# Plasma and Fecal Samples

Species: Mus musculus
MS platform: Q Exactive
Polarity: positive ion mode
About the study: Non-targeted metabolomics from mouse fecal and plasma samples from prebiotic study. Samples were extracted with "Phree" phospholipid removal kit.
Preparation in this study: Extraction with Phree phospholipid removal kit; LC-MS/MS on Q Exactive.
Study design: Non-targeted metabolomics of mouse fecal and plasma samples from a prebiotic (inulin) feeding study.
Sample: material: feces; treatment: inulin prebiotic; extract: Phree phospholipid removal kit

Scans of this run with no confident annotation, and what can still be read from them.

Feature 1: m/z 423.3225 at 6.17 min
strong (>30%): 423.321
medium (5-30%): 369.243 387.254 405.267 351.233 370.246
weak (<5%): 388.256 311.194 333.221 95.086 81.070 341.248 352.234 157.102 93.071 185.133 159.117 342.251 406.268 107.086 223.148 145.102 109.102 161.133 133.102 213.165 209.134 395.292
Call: Low-mass fragments fit 161.133 C12H17+, 159.117 C12H15+, 157.102 C12H13+, 145.102 C11H13+, 133.102 C10H13+, 109.102 C8H13+, 107.086 C8H11+, 95.086 C7H11+, 93.071 C7H9+, 81.070 C6H9+.

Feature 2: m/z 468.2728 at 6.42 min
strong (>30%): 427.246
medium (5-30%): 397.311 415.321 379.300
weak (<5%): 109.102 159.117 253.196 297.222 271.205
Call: Formula candidates: C21H43NO8P+ (61% of fragment height).

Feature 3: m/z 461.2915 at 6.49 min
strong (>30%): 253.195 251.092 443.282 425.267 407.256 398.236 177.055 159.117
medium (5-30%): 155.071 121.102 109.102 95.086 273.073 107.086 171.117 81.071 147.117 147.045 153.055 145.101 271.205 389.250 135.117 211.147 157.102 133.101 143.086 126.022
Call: Neutral losses: H2O to 443.282. Low-mass fragments fit 171.117 C13H15+, 159.117 C12H15+, 157.102 C12H13+, 155.071 C8H11O3+, 147.117 C11H15+, 145.101 C11H13+, 143.086 C11H11+, 135.117 C10H15+, 133.101 C10H13+, 121.102 C9H13+, 109.102 C8H13+, 107.086 C8H11+, 95.086 C7H11+, 81.071 C6H9+. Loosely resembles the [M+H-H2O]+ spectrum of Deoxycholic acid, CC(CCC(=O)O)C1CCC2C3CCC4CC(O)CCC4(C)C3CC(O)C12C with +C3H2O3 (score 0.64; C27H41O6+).

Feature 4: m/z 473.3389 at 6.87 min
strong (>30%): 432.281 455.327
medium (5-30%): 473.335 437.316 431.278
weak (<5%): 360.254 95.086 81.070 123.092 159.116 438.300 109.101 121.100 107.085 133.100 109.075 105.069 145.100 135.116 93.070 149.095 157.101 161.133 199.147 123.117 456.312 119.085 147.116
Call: Ion formula probably C28H45N2O4+.

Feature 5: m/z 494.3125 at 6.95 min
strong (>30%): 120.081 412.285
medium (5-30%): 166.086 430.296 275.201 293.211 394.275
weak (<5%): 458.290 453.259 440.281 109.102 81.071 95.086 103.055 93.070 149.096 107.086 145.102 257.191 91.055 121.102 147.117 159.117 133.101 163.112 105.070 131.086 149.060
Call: Neutral losses: CH2O2 + H2O to 430.296. Formula candidates: C27H44NO7+ (96% of fragment height). Under C27H44NO7+: main product ions: 458.290 C27H40NO5+, 430.296 C26H40NO4+, 412.285 C26H38NO3+, 394.275 C26H36NO2+, 293.211 C18H29O3+, 275.201 C18H27O2+, 166.086 C9H12NO2+, 120.081 C8H10N+.

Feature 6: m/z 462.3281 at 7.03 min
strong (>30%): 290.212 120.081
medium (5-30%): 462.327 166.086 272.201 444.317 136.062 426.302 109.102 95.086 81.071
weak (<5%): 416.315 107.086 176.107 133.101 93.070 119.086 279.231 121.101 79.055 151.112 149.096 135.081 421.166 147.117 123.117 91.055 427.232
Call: Low-mass fragments fit 136.062 C5H6N5+, 120.081 C8H10N+, 109.102 C8H13+, 95.086 C7H11+, 81.071 C6H9+. Possible markers: 120.081 (phenylalanine immonium). Formula candidates: C21H44N5O6+ (87% of fragment height).

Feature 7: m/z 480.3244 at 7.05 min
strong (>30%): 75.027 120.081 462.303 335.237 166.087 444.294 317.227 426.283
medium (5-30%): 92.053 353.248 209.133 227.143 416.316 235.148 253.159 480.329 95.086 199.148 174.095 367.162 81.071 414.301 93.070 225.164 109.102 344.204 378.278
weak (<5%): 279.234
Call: Low-mass fragments fit 120.081 C8H10N+, 109.102 C8H13+, 95.086 C7H11+, 93.070 C7H9+, 81.071 C6H9+. Possible markers: 120.081 (phenylalanine immonium).

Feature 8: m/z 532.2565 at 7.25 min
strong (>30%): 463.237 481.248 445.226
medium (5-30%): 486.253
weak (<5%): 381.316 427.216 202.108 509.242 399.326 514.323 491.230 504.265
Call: Formula candidates: C23H45NNaO7P2+ (90% of fragment height).
